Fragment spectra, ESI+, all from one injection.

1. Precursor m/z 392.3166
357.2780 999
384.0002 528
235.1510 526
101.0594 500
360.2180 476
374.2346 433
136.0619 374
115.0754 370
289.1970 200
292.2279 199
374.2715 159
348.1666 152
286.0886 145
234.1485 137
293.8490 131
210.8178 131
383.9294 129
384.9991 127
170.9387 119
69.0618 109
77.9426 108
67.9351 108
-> Best ion formula, uncertain: C24H42NO3+. Retention time: 6.8 min.

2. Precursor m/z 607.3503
358.1880 999 C20H26N2O4+•
357.1804 383 C20H25N2O4+
482.2641 279 C27H36N3O5+
607.3530 181 precursor
483.2718 141 C29H39O6+
359.1862 30
315.1696 16
484.2784 15
325.1539 12
343.1643 10
-> Best ion formula, uncertain: C34H47N4O6+. Confidence 0.69. Retention time: 6.8 min.
Chance of each structure for C34H46N4O6 [M+H]+: CCC1=C(C)C(Cc2[nH]c(C=C3N=C(CC4NC(=O)C(C)C4CC)C(C)=C3CCC(=O)O)c(CCC(=O)OC)c2C)NC1=O (in silico) 0.14 | CCC1=C(C)C(Cc2[nH]c(C=C3N=C(CC4NC(=O)C(C)C4CC)C(C)=C3CCC(=O)OC)c(CCC(=O)O)c2C)NC1=O (in silico) 0.03 | none of these 0.83

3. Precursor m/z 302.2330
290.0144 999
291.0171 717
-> Best ion formula, uncertain: C16H32NO4+. A better scan would help confirm this. Retention time: 6.8 min.

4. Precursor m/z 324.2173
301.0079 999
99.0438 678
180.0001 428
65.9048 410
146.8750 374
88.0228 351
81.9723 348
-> Best ion formula, uncertain: C18H30NO4+. Retention time: 7.0 min.

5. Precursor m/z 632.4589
131.0697 999 C6H11O3+
133.0858 190 C6H13O3+
89.0597 131 C4H9O2+
145.0861 100 C7H13O3+
175.0970 89
130.0436 83
117.0547 68 C5H9O3+
143.1062 65 C8H15O2+
467.2708 61
331.3238 59
83.0855 58 C6H11+
111.9050 56
52.0182 55
271.2642 53
622.2033 52
89.0158 49
52.9183 47
62.0019 46
-> C30H66NO12+; most likely C30H62O12 as [M+NH4]+. No structure assigned. A better scan would help confirm this. Confidence 0.78. Retention time: 7.1 min.

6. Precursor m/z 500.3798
194.1170 999 C11H16NO2+
375.1900 508
317.1849 455
131.0697 124 C6H11O3+
482.2659 67
182.0812 46 C9H12NO3+
117.0540 45 C5H9O3+
145.0856 40 C7H13O3+
73.0645 38
117.0903 23
315.1668 20
59.0488 19
357.1766 19
129.0900 17
124.0752 17
-> Ion formula C24H54NO9+; adduct and structure open. Class: Organooxygen compounds. A better scan would help confirm this. Confidence 0.96. Retention time: 7.1 min.

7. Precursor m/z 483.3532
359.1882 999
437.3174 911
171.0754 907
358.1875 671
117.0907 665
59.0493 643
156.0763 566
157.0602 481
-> Best ion formula, uncertain: C24H51O9+. Retention time: 7.1 min.

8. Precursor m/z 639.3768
496.2793 999 C28H38N3O5+
372.2034 346 C21H28N2O4+•
621.3627 235 C35H49N4O6+ loss of H2O
371.1962 214 C21H27N2O4+
315.1703 71 C18H23N2O3+
194.1166 57 C11H16NO2+
357.1805 54 C20H25N2O4+
514.2817 43
497.2849 41
303.1694 40
478.2656 20
359.1947 19
110.0259 12
537.0786 12
515.4340 12
65.0162 12
160.0969 11
-> Best ion formula, uncertain: C35H51N4O7+. Confidence 0.68. Retention time: 7.3 min.

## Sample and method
Source given for the study: environmental samples
Instrument: LTQ Orbitrap Elite
Sample: material: seawater or river water; latitude and longitude as deposited: 32.55 N, 117.08 W; site: Tijuana River; setting: river water (Tijuana River); extract: PPL solid-phase extraction; method: LC-MS/MS positive mode, LTQ Orbitrap Elite
Dataset: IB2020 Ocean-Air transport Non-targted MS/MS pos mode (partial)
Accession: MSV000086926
